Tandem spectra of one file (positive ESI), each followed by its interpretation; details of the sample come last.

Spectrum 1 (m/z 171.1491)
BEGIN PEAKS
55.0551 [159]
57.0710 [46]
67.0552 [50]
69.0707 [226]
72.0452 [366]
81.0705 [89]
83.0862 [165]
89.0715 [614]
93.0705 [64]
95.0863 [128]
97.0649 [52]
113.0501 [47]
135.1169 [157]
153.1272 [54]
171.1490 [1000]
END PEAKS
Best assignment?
Tentatively 3-Cyclohexyl-1,1-dimethylurea, CN(C)C(=O)NC1CCCCC1 (C9H18N2O, [M+H]+). Estimated probability 0.59. RT = 1183 s.
Candidates for C9H18N2O [M+H]+, with the chance of each: 3-Cyclohexyl-1,1-dimethylurea, CN(C)C(=O)NC1CCCCC1 59%; none of these 41%
Peak assignments: 55.0551 C4H7+; 57.0710 C4H9+; 67.0552 C5H7+; 69.0707 C5H9+; 72.0452 C3H6NO+ loss of C6H13N; 81.0705 C6H9+ loss of C3H10N2O; 83.0862 C6H11+ loss of C3H8N2O; 89.0715 C3H9N2O+ loss of C6H10; 93.0705 C7H9+ loss of C2H10N2O; 95.0863 C7H11+ loss of C2H8N2O; 97.0649 C6H9O+ loss of C3H10N2; 171.1490 precursor

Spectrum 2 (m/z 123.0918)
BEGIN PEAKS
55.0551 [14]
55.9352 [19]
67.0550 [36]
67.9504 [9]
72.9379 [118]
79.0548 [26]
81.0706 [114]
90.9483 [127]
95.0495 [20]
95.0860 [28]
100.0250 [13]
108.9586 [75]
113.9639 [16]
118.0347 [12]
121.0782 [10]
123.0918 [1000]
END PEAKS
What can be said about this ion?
Tentative composition C7H11N2+. This spectrum alone may not be enough to confirm it. RT = 1186 s

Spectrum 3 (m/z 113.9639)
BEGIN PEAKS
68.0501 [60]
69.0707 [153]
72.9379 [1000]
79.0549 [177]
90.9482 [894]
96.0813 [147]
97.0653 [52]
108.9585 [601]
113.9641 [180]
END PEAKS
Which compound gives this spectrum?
Probably not a sample metabolite as such: iron adduct ion, FeC2H4NO+. Estimated probability 0.97. RT = 1187 s

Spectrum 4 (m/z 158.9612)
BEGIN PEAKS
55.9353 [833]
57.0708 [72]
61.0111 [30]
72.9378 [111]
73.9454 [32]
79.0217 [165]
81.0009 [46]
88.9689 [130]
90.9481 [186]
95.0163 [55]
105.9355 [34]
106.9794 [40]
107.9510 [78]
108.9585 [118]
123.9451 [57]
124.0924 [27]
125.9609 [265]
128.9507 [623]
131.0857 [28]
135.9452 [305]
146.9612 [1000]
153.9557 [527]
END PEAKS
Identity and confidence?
Reads as inorganic or metal-containing ion. Estimated probability 0.80. RT = 1194 s

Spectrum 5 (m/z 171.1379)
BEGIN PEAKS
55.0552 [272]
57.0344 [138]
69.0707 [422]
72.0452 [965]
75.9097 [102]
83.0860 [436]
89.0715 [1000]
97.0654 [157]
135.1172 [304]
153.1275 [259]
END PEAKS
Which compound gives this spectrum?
Ion C10H19O2+, likely [M+H]+ of C10H18O2; structure open. RT = 1195 s

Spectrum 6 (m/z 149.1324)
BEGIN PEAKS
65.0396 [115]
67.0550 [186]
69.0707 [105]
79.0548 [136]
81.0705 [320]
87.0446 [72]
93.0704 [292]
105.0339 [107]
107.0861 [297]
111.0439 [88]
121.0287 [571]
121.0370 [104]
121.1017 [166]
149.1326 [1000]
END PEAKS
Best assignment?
Ion formula C11H17+; adduct and structure open. Estimated probability 1.00. RT = 1196 s.
Peak assignments: 65.0396 C5H5+ loss of C6H12; 67.0550 C5H7+ loss of C6H10; 69.0707 C5H9+ loss of C6H8; 79.0548 C6H7+ loss of C5H10; 81.0705 C6H9+ loss of C5H8; 93.0704 C7H9+ loss of C4H8; 107.0861 C8H11+ loss of C3H6; 121.1017 C9H13+ loss of C2H4; 149.1326 precursor

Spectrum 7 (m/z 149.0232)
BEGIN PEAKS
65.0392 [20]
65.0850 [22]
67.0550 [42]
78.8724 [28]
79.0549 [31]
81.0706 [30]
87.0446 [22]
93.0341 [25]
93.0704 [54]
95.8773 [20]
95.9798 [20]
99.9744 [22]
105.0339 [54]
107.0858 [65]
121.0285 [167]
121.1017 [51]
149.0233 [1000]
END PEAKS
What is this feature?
Ion formula C8H5O3+; adduct and structure open. RT = 1198 s

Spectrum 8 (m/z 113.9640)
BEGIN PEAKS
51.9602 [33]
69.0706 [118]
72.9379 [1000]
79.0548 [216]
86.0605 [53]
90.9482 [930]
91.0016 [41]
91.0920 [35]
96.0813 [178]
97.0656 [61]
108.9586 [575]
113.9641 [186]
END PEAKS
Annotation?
Probably not a sample metabolite as such: iron adduct ion, FeC2H4NO+. Estimated probability 0.97. RT = 1199 s

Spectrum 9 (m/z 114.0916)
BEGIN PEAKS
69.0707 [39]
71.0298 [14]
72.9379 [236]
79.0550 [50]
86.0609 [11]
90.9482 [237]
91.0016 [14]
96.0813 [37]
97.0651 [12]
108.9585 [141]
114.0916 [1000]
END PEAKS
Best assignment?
Tentative composition C6H12NO+. RT = 1199 s

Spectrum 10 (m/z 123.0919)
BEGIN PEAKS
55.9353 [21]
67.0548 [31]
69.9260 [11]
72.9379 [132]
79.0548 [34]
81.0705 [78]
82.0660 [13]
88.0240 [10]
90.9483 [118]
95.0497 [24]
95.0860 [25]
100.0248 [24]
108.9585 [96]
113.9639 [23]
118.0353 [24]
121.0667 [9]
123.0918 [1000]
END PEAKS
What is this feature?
Low-mass fragments fit 95.0860 C7H11+, 81.0705 C6H9+, 79.0548 C6H7+, 67.0548 C5H7+. RT = 1208 s

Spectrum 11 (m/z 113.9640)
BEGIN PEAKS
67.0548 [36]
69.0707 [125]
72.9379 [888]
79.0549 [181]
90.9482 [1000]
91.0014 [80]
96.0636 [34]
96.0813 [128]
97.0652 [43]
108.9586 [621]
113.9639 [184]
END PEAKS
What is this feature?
Probably not a sample metabolite as such: iron adduct ion, FeC2H4NO+. Estimated probability 0.97. RT = 1210 s

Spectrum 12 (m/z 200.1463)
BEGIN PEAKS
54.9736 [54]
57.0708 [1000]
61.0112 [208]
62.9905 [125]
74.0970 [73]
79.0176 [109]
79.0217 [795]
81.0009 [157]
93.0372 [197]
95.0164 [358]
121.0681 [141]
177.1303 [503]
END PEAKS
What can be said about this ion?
Low-mass fragments fit 74.0970 C4H12N+. RT = 1216 s

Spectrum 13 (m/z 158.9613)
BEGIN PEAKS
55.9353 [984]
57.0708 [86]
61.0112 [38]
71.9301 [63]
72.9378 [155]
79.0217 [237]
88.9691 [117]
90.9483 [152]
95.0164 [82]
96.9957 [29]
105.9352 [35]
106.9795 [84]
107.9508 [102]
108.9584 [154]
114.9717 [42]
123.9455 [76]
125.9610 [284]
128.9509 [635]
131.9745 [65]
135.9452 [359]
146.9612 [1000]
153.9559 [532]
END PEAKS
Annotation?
Reads as inorganic or metal-containing ion. Estimated probability 0.80. RT = 1216 s

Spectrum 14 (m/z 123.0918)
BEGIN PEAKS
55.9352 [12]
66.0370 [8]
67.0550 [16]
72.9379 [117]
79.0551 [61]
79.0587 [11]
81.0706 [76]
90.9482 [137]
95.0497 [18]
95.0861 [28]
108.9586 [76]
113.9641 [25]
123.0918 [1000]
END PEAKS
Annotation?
Tentative composition C7H11N2+. This spectrum alone may not be enough to confirm it. RT = 1219 s

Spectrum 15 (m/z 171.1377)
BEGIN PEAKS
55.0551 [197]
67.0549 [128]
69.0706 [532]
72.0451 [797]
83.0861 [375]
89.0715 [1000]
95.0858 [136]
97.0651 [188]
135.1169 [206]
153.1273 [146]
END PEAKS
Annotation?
Ion C10H19O2+, likely [M+H]+ of C10H18O2; structure open. Estimated probability 0.99. RT = 1223 s.
Candidates for C10H18O2 [M+H]+, with the chance of each: 3-hexenyl butyrate, CCC=CCCOC(=O)CCC 24%; delta-Decalactone, CCCCCC1CCCC(=O)O1 10%; Citronellic acid, CC(C)=CCCC(C)CC(=O)O 6%; 3Z-Hexenyl isobutyrate, CCC=CCCOC(=O)C(C)C 4%; none of these 56%
Peak assignments: 55.0551 C4H7+; 67.0549 C5H7+; 69.0706 C5H9+; 83.0861 C6H11+ loss of C4H8O2; 95.0858 C7H11+ loss of C3H8O2; 97.0651 C6H9O+ loss of C4H10O; 135.1169 C10H15+ loss of 2 H2O; 153.1273 C10H17O+ loss of H2O

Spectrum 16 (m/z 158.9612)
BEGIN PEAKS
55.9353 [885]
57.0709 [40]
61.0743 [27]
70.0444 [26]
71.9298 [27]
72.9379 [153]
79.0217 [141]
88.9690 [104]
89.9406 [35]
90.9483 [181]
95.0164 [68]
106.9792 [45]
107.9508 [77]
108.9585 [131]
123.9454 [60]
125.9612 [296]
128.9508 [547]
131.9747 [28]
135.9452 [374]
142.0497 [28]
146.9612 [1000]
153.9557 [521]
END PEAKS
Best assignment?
Reads as inorganic or metal-containing ion. Estimated probability 0.80. RT = 1227 s

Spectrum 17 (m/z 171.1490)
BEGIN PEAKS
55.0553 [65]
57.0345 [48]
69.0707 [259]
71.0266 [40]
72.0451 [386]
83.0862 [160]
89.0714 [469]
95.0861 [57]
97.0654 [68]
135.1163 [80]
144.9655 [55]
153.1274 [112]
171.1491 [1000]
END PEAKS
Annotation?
Tentatively 3-Cyclohexyl-1,1-dimethylurea, CN(C)C(=O)NC1CCCCC1 (C9H18N2O, [M+H]+). Estimated probability 0.59. RT = 1228 s.
Candidates for C9H18N2O [M+H]+, with the chance of each: 3-Cyclohexyl-1,1-dimethylurea, CN(C)C(=O)NC1CCCCC1 59%; none of these 41%
Peak assignments: 55.0553 C4H7+; 57.0345 C3H5O+; 69.0707 C5H9+; 72.0451 C3H6NO+ loss of C6H13N; 83.0862 C6H11+ loss of C3H8N2O; 89.0714 C3H9N2O+ loss of C6H10; 95.0861 C7H11+ loss of C2H8N2O; 97.0654 C6H9O+ loss of C3H10N2; 171.1491 precursor

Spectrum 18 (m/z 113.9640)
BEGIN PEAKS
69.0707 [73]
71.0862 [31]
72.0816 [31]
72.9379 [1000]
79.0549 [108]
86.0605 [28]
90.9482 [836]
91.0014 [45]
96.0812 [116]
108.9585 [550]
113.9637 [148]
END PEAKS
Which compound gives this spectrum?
Probably not a sample metabolite as such: iron adduct ion, FeC2H4NO+. Estimated probability 0.97. RT = 1233 s

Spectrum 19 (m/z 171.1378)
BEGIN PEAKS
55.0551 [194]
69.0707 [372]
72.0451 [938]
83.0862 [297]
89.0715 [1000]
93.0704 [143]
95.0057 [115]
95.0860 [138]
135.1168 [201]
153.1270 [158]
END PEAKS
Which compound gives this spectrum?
Ion C10H19O2+, likely [M+H]+ of C10H18O2; structure open. RT = 1234 s

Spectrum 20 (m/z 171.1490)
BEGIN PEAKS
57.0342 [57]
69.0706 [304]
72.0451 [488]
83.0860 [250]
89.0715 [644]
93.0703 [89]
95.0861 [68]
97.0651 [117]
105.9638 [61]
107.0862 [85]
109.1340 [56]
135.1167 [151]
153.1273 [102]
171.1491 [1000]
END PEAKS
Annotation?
Tentatively 3-Cyclohexyl-1,1-dimethylurea, CN(C)C(=O)NC1CCCCC1 (C9H18N2O, [M+H]+). Estimated probability 0.59. RT = 1240 s.
Candidates for C9H18N2O [M+H]+, with the chance of each: 3-Cyclohexyl-1,1-dimethylurea, CN(C)C(=O)NC1CCCCC1 59%; none of these 41%
Peak assignments: 57.0342 C3H5O+; 69.0706 C5H9+; 72.0451 C3H6NO+ loss of C6H13N; 83.0860 C6H11+ loss of C3H8N2O; 89.0715 C3H9N2O+ loss of C6H10; 93.0703 C7H9+ loss of C2H10N2O; 95.0861 C7H11+ loss of C2H8N2O; 97.0651 C6H9O+ loss of C3H10N2; 107.0862 C8H11+ loss of CH8N2O; 171.1491 precursor

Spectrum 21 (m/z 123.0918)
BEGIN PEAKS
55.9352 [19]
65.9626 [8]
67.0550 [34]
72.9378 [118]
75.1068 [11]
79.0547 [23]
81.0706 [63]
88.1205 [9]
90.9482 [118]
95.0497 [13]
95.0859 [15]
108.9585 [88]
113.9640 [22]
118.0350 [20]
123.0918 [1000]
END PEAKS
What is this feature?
Tentative composition C7H11N2+. This spectrum alone may not be enough to confirm it. RT = 1242 s

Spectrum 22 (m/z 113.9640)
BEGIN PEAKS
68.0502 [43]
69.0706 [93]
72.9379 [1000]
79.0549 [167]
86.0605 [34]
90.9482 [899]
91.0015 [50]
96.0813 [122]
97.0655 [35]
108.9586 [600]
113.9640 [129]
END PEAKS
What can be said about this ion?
Probably not a sample metabolite as such: iron adduct ion, FeC2H4NO+. Estimated probability 0.97. RT = 1244 s

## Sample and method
MS platform: Q Exactive
Study design: Sewage sludge was sampled daily and weekly to follow changes in its chemical fingerprint during the COVID-19 pandemic. Runs include daily samples, weekly samples, iterative inclusion-list runs, blanks, QC and calibration standards.
Sample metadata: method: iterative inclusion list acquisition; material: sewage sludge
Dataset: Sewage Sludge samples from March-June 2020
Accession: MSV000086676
